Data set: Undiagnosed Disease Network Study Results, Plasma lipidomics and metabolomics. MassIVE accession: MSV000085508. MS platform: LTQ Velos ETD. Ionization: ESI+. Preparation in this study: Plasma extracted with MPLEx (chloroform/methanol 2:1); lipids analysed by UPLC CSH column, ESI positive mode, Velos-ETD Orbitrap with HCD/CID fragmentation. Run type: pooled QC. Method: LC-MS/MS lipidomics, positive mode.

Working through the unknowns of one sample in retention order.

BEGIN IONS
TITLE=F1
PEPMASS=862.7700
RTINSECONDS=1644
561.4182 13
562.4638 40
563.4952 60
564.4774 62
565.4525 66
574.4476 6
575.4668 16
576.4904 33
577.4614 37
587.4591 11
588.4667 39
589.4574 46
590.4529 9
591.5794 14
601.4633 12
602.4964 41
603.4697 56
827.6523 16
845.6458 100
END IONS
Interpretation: Tentative composition C54H102NO6+. What was isolated is the M+2 isotope of that ion.

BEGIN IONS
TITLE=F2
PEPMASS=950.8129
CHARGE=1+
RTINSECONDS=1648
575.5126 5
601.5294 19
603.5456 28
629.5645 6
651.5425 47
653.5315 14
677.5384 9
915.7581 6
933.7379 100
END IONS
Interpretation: Composition C61H108NO6+; not identified further.

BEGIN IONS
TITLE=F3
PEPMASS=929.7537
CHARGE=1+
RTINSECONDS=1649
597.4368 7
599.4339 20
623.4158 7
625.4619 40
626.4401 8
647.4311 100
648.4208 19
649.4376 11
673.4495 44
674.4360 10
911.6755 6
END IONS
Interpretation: Composition C59H102NaO6+; not identified further. A better scan would help confirm this.
